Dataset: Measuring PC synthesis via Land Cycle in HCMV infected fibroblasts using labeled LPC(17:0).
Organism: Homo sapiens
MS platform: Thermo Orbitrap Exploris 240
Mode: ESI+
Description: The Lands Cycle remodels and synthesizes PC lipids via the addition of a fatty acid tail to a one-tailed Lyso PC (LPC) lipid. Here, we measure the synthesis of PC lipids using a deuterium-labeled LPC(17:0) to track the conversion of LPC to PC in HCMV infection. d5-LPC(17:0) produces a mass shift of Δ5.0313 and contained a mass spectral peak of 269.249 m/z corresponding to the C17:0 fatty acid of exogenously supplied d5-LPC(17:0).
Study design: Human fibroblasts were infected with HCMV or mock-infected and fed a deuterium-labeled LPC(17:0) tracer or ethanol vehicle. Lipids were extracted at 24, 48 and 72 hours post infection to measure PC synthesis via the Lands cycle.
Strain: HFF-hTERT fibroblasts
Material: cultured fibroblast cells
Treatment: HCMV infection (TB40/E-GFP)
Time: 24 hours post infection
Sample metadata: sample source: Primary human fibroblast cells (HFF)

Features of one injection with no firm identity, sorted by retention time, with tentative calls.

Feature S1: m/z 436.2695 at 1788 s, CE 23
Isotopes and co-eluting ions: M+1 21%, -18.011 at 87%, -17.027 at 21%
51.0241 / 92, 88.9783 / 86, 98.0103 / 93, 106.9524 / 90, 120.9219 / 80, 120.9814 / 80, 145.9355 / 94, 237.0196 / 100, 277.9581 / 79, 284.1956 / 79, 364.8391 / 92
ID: Ion formula probably C24H38NO6+. A better scan would help confirm this. Much of the strong signal is not assigned to this ion.

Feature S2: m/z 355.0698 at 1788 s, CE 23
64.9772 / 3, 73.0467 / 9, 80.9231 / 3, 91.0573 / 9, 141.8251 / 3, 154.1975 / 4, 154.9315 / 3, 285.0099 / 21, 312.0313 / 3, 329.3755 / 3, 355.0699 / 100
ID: Reads as siloxane background ion. Confidence 0.95.

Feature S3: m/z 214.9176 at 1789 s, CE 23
186.9226 / 49 C4HClNaO3S+ loss of CO, 190.8913 / 15, 214.9173 / 100 precursor
ID: Ion formula probably C5HClNaO4S+. A better scan would help confirm this. Confidence 0.70.

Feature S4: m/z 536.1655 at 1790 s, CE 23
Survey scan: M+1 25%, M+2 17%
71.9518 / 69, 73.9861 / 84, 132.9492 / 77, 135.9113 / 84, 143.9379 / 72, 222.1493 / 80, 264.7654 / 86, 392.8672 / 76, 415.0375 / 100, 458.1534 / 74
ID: Reads as siloxane background ion. A better scan would help confirm this. Confidence 0.93.

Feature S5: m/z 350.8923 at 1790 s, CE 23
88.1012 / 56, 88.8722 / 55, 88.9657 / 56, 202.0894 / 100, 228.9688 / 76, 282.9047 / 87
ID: Reads as inorganic or metal-containing ion. Confidence 0.65.

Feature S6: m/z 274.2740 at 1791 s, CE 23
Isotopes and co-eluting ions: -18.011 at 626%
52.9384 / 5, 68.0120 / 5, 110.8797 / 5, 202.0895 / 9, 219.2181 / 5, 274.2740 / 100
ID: Ion formula probably C16H36NO2+.

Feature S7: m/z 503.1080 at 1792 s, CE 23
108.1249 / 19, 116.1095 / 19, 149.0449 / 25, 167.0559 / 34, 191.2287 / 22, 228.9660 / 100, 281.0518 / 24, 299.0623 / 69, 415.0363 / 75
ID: Unknown.

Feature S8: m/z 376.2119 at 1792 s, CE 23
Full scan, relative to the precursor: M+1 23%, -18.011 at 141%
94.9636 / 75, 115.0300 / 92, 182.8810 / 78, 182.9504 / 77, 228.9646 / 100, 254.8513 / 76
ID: Ion formula probably C21H30NO5+. This ion alone may not settle the call. Much of the strong signal is not assigned to this ion.

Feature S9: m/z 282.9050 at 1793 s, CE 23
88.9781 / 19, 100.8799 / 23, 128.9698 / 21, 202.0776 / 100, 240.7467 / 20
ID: Reads as inorganic or metal-containing ion. Confidence 0.65.

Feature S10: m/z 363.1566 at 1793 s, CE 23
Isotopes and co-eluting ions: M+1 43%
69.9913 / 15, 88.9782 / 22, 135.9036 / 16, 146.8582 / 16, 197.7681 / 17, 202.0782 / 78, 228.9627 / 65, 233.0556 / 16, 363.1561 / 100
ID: Ion formula probably C21H24NaO4+. This ion alone may not settle the call. Much of the strong signal is not assigned to this ion.

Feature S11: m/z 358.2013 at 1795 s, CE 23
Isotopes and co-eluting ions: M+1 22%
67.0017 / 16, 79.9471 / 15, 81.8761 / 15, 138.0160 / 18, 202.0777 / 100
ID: Ion formula C21H28NO4+; adduct and structure open. A better scan would help confirm this. Much of the strong signal is not assigned to this ion.

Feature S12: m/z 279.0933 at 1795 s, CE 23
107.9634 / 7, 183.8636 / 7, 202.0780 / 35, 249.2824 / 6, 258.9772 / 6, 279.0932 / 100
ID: Ion formula probably C18H16OP+. A better scan would help confirm this.

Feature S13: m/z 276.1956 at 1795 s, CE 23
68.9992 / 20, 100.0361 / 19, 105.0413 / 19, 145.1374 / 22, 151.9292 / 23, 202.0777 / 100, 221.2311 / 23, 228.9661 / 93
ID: Ion formula probably C17H26NO2+. Much of the strong signal is not assigned to this ion.

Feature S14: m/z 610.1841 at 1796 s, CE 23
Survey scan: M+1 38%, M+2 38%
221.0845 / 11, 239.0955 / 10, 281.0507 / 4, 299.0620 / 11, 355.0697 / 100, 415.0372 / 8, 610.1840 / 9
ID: Reads as siloxane background ion. Confidence 0.95.

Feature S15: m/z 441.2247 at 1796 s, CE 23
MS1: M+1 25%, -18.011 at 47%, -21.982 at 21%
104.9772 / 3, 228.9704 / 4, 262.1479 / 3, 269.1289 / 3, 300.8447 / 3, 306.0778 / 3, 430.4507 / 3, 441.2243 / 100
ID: Ion formula probably C24H34NaO6+. This ion alone may not settle the call.

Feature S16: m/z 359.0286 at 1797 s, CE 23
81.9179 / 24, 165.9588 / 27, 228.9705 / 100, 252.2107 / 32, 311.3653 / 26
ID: Reads as inorganic or metal-containing ion. Confidence 0.65. The spectrum may be mixed.

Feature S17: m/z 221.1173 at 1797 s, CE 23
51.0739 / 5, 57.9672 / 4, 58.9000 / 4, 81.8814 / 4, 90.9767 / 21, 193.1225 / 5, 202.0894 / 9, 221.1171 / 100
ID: Ion formula probably C13H17O3+. Possibly formed in the source.

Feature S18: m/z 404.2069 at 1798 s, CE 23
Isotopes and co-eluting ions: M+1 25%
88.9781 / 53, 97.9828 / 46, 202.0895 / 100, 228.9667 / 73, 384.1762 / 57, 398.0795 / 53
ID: Ion formula probably C22H30NO6+. A better scan would help confirm this. Much of the strong signal is not assigned to this ion.

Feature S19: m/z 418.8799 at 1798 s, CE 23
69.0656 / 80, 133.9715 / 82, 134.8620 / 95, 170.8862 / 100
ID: Reads as inorganic or metal-containing ion. Confidence 0.65. The spectrum may be mixed.

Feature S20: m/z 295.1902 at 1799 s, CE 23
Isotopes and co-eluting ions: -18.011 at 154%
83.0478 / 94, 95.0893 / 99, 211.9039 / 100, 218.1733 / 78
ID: Ion formula probably C17H27O4+. Much of the strong signal is not assigned to this ion.

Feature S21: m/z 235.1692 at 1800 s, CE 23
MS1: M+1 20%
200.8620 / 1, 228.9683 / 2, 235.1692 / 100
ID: Ion formula probably C15H23O2+. A better scan would help confirm this.
